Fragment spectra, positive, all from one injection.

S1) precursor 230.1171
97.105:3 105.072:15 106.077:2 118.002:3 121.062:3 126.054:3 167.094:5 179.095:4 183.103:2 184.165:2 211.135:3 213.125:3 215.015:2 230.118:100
Formula: undetermined. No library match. It comes off at 167 s.

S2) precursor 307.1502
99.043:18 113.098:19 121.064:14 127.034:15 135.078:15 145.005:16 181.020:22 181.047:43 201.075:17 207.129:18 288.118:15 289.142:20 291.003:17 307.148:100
Best ion formula, uncertain: C15H24NaO5+. This spectrum alone may not be enough to confirm it. It comes off at 175 s.

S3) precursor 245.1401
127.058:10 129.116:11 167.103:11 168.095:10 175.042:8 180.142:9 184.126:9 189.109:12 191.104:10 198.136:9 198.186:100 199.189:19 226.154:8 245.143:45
Best ion formula, uncertain: C12H21O5+. This scan alone may not settle the call. It comes off at 182 s.

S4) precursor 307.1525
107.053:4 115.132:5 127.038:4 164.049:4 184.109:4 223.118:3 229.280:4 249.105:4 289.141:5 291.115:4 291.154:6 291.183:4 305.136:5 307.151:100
Best ion formula, uncertain: C15H24NaO5+. This spectrum alone may not be enough to confirm it. It comes off at 171 s.

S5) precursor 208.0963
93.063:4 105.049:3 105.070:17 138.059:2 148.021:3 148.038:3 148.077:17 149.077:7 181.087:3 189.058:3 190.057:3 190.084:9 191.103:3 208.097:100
Ion C11H14NO3+, likely [M+H]+ of C11H13NO3; structure open. It comes off at 170 s.

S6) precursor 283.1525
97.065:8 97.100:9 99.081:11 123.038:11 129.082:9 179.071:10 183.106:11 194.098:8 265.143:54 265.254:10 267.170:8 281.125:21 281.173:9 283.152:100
Best ion formula, uncertain: C15H23O5+. This scan alone may not settle the call. It comes off at 169 s.

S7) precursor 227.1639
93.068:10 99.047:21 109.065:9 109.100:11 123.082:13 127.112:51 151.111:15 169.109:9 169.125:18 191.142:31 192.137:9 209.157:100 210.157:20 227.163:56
Ion C13H23O3+, likely [M+H]+ of C13H22O3; structure open. It comes off at 174 s.

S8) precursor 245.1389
97.100:6[C7H13+] 107.093:1 125.099:3 153.081:1 171.086:2 171.098:1 173.120:1 189.112:17[C9H17O4+] 190.113:3 209.160:1 221.050:1 227.128:22[C12H19O4+] 228.125:3 245.139:100[C12H21O5+ precursor]
Best ion formula, uncertain: C12H21O5+. This scan alone may not settle the call. Confidence 0.77. It comes off at 180 s.

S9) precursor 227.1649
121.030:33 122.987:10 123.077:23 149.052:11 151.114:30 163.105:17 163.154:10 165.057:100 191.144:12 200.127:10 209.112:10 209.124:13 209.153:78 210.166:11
Composition C13H23O3+; not identified further. This scan alone may not settle the call. Much of the strong signal is not assigned to this ion. It comes off at 166 s.

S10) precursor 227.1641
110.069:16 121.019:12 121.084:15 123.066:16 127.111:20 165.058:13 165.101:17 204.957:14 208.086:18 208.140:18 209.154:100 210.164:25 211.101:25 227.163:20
Best ion formula, uncertain: C13H23O3+. It comes off at 167 s.

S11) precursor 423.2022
161.064:4 163.076:12[C10H11O2+] 167.071:100[C9H11O3+] 168.075:12 181.085:4 193.086:19[C11H13O3+] 233.115:5[C14H17O3+] 237.114:4 323.119:5 355.157:14[C21H23O5+] 387.182:16[C22H27O6+] 388.183:5 405.191:21[C22H29O7+] 406.193:7
[M+H]+ of C22H30O8; best candidate, uncertain: 5,5'-Dimethoxysecoisolariciresinol, COc1cc(CC(CO)C(CO)Cc2cc(OC)c(O)c(OC)c2)cc(OC)c1O. Likely class: Dibenzylbutane lignans. Confidence 0.57. It comes off at 180 s.
Structure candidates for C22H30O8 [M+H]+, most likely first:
  0.57 5,5'-Dimethoxysecoisolariciresinol, COc1cc(CC(CO)C(CO)Cc2cc(OC)c(O)c(OC)c2)cc(OC)c1O
  0.43 something else

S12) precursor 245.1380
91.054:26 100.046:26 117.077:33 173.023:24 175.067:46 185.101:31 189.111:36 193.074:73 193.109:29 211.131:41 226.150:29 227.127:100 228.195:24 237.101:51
Losses from the precursor: H2O to 227.127. Formula: undetermined. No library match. It comes off at 175 s.

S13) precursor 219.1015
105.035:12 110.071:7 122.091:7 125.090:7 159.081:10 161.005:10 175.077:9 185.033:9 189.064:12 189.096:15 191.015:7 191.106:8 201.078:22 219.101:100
Composition C13H15O3+; not identified further. This scan alone may not settle the call. It comes off at 166 s.

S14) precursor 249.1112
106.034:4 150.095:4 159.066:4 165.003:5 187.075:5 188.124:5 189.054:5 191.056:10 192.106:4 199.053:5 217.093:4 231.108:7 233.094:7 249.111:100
Best ion formula, uncertain: C14H17O4+. This scan alone may not settle the call. It comes off at 166 s.

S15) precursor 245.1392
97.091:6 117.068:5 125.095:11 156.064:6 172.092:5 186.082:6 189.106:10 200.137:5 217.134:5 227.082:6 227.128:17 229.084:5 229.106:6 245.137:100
Composition C12H21O5+; not identified further. This scan alone may not settle the call. It comes off at 173 s.

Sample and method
Organism: Homo sapiens
Acquired on: maXis
Study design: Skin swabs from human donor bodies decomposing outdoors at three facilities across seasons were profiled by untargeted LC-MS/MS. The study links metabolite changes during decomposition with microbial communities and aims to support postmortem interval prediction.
Sample: treatment: decomposition of donor body outdoors; method: reverse phase C18, positive ESI, maXis II; material: skin swab; clinical group: deceased; extract: 80% methanol
Project: Postmortem interval prediction using metabolomics - Skin samples during decomposition
